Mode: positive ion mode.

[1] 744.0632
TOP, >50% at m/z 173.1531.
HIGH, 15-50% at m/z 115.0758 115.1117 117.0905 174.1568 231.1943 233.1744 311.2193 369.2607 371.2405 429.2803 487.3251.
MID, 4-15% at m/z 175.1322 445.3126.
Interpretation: Small ions: 115.0758 C6H11O2+. Formula: undetermined. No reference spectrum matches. RT 9.3 min.

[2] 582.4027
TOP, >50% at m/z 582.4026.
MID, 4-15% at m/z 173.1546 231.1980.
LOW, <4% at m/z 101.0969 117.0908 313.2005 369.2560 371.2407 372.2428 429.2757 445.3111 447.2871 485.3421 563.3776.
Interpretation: Small ions: 101.0969 C6H13O+. Formula: undetermined. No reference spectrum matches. RT 8.3 min.

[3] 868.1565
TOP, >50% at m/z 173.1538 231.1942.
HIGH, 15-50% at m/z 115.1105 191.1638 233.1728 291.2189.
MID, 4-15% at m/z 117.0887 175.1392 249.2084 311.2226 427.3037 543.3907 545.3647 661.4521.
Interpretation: Formula: undetermined. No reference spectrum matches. RT 8.1 min.

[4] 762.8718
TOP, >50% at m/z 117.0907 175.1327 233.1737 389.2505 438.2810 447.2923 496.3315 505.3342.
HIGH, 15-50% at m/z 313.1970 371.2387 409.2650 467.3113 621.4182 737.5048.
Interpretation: Formula: undetermined. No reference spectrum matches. RT 9.4 min.

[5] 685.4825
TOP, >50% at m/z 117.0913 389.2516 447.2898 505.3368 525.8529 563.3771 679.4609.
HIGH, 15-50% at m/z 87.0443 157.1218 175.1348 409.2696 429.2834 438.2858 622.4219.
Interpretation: Small ions: 117.0913 C6H13O2+, 87.0443 C4H7O2+. Formula: undetermined. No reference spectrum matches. RT 9.8 min.

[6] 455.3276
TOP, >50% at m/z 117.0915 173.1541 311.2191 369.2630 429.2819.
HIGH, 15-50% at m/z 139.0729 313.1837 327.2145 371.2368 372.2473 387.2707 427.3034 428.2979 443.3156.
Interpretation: Small ions: 117.0915 C6H13O2+. Formula: undetermined. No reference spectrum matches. RT 7.6 min.

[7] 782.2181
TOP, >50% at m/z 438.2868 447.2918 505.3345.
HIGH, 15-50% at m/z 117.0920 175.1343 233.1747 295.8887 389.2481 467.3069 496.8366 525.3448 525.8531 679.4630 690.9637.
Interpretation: Small ions: 117.0920 C6H13O2+. Formula: undetermined. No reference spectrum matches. RT 9.9 min.

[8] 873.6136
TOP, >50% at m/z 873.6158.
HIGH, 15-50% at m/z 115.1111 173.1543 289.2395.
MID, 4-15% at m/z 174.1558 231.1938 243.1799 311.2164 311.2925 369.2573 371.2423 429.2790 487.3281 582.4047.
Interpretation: Formula: undetermined. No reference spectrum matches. RT 8.3 min.

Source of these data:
Sample origin: Homo sapiens
Acquired on: maXis
Time: lab visit
Extract: methanol 100%
Method: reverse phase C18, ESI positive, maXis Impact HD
Clinical group: transplant recipients, chronic illness
Material: axilla skin swab
Side: Right
Treatment: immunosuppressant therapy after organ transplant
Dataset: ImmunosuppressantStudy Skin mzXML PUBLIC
